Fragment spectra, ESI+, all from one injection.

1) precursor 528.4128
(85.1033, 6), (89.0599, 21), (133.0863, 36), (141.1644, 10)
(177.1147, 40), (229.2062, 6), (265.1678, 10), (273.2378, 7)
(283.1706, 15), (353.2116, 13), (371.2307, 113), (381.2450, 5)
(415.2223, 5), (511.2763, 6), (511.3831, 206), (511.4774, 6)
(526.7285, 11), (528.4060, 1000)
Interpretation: [M+NH4]+ of C26H54O9; a weak lead is CCCCCCCCCCOCCOCCOCCOCCOCCOCCOCCOCCO or something close to it. Likely class: Organooxygen compounds. It comes off at 1.1 min.
Ranked candidates for C26H54O9 [M+NH4]+: CCCCCCCCCCOCCOCCOCCOCCOCCOCCOCCOCCO 55%; CC(C)CCCCCCCOCCOCCOCCOCCOCCOCCOCCOCCO 4%; CCCCCC(CCC)COCCOCCOCCOCCOCCOCCOCCOCCO 4%; none of these 37%
Assigned peaks: 89.0599 C4H9O2+; 133.0863 C6H13O3+; 141.1644 C10H21+; 177.1147 C11H15NO+•; 511.3831 C26H55O9+ loss of NH3; 528.4060 C26H58NO9+ (precursor)

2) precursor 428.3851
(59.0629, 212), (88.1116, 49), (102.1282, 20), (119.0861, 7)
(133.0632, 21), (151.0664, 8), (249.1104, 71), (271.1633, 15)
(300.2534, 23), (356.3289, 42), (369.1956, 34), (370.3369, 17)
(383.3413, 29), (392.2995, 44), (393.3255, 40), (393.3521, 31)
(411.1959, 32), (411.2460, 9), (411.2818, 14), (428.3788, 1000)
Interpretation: Small ions: 102.1282 C6H16N+, 88.1116 C5H14N+. It comes off at 1.3 min.

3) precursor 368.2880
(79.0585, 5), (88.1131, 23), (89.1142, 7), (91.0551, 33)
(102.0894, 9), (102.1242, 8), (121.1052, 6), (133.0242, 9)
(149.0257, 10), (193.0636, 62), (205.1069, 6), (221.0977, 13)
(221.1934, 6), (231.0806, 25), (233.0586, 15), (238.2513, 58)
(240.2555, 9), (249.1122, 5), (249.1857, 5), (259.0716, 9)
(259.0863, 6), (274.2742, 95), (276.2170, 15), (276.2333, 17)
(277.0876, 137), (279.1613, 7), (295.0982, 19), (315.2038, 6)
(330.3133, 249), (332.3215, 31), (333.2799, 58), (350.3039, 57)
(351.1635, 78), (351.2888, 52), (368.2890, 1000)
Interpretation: Small ions: 91.0551 C7H7+, 88.1131 C5H14N+. It comes off at 1.0 min.

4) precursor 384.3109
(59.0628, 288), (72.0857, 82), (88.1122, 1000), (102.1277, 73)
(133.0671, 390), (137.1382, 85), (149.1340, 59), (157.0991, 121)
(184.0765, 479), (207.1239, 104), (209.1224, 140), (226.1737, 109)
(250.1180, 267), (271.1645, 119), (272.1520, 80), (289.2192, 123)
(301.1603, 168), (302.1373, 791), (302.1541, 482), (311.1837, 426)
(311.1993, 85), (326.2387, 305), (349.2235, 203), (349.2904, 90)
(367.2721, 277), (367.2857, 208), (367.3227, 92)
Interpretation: Precursor loses NH3 to 367.2857. Small ions: 102.1277 C6H16N+, 88.1122 C5H14N+. It comes off at 1.3 min.

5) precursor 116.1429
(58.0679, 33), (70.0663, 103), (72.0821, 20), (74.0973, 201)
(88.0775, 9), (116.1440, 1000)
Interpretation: Likely formula C7H17N ([M+H]+, ion C7H18N+). Likely class: Organonitrogen compounds. It comes off at 1.0 min.
Assigned peaks: 74.0973 C4H12N+ loss of C3H6; 116.1440 C7H18N+ (precursor)

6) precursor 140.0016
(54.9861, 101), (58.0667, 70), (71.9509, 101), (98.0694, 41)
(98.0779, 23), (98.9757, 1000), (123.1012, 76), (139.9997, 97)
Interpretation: Reads as inorganic or metal-containing ion. It comes off at 1.4 min.

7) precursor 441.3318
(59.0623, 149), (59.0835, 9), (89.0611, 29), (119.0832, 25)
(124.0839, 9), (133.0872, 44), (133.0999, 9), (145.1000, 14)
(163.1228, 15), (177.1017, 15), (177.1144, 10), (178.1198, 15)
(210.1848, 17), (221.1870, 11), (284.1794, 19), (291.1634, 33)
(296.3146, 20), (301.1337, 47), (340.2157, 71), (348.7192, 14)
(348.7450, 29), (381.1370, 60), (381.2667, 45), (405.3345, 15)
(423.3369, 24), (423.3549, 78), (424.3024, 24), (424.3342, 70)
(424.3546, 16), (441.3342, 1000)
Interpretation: Ion formula C24H45N2O5+; adduct and structure open. Another ion of the same compound would help confirm this. It comes off at 1.3 min.

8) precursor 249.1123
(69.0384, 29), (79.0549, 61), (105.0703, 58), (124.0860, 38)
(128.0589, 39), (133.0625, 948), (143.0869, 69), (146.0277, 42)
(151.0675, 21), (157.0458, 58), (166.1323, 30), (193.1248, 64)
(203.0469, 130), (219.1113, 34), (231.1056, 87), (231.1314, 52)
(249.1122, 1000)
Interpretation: Small ions: 105.0703 C8H9+, 79.0549 C6H7+. It comes off at 1.3 min.

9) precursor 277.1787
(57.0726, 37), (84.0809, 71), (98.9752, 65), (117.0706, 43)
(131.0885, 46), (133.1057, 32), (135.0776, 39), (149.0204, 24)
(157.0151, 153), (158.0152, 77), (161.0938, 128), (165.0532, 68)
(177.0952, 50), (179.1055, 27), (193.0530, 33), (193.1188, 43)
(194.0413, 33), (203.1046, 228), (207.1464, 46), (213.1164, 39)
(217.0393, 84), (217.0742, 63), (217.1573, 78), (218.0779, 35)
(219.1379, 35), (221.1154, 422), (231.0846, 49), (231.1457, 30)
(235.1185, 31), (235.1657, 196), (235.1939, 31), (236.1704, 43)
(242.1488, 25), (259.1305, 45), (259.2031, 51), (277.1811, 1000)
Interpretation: Precursor loses C4H8 to 221.1154, C2H4O2 to 217.1573. Small ions: 117.0706 C9H9+, 84.0809 C5H10N+. Commonly read as 84.0809 (lysine or pipecolate immonium), though other structures fit. It comes off at 0.9 min.

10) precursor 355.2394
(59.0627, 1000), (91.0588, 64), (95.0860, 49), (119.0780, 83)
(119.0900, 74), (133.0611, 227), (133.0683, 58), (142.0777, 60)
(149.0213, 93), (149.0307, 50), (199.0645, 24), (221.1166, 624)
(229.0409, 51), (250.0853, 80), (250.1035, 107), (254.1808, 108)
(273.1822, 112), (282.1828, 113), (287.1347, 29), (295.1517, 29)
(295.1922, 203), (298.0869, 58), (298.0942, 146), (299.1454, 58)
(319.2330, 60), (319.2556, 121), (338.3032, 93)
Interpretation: Ion formula probably C22H31N2O2+. Another ion of the same compound would help confirm this. It comes off at 1.3 min.

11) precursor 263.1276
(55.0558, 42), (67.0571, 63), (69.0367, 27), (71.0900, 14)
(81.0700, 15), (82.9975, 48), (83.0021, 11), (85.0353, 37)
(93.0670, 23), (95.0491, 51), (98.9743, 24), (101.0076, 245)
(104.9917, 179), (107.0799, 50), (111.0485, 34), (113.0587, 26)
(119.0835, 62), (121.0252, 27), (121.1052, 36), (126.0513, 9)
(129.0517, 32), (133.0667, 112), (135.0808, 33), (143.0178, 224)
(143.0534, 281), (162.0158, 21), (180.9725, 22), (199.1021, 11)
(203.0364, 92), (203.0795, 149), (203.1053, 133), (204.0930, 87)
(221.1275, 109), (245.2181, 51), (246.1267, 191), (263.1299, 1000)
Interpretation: Ion formula probably C15H19O4+. It comes off at 1.1 min.

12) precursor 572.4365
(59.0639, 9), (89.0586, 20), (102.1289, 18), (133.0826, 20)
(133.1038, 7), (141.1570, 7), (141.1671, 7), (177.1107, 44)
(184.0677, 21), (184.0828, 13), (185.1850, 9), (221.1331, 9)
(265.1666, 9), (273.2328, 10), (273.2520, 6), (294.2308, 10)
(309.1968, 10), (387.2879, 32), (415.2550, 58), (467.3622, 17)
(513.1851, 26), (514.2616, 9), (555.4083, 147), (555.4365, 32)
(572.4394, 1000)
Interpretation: Ion formula probably C28H62NO10+. It comes off at 1.2 min.
Ranked candidates for C28H58O10 [M+NH4]+: CCCCCCCCCCOCCOCCOCCOCCOCCOCCOCCOCCOCCO 39%; none of these 61%
Assigned peaks: 89.0586 C4H9O2+; 177.1107 C8H17O4+; 184.0828 C5H14NO6+; 221.1331 C17H17+; 415.2550 C18H39O10+; 467.3622 C27H49NO5+•; 555.4083 C28H59O10+ loss of NH3; 572.4394 C28H62NO10+ (precursor)

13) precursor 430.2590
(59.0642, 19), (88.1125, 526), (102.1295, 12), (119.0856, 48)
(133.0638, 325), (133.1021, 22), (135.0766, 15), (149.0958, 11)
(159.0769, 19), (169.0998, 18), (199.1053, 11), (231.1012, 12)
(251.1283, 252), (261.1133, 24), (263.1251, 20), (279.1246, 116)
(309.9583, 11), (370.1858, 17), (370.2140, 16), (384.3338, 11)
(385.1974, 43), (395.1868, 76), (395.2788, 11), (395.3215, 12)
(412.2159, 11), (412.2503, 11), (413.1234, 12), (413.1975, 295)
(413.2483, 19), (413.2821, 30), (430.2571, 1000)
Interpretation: Small ions: 119.0856 C9H11+, 88.1125 C5H14N+. It comes off at 1.0 min.

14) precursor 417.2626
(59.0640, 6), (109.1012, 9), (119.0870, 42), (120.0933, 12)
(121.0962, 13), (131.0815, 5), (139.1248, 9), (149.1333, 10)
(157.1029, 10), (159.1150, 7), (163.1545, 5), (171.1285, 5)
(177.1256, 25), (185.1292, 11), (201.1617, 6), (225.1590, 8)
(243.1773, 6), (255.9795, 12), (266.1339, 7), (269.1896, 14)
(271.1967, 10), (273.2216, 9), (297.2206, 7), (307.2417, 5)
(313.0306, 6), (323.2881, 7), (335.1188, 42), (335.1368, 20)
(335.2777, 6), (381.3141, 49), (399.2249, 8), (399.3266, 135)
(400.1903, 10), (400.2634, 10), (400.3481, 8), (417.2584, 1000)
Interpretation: Small ions: 149.1333 C11H17+, 121.0962 C4H13N2O2+, 109.1012 C8H13+. It comes off at 1.1 min.

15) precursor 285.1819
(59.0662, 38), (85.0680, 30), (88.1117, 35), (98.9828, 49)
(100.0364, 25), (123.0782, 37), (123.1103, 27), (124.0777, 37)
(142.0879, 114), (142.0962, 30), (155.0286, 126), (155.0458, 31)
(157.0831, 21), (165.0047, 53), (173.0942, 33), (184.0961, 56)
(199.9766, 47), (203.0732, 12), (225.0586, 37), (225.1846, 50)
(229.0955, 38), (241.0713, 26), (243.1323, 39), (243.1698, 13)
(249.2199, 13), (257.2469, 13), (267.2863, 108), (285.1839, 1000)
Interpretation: Ion formula probably C14H30KO3+. Another ion of the same compound would help confirm this. It comes off at 1.3 min.

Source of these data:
Species: Homo sapiens
Sample: dose: 200 µM oleate for 24 h; material: HuH-7_Lok liver cell line cells; genotype: GCKR knockdown (shRNA); strain: HuH-7_Lok; treatment: BSA-oleate; medium: delipidated serum DMEM
Study: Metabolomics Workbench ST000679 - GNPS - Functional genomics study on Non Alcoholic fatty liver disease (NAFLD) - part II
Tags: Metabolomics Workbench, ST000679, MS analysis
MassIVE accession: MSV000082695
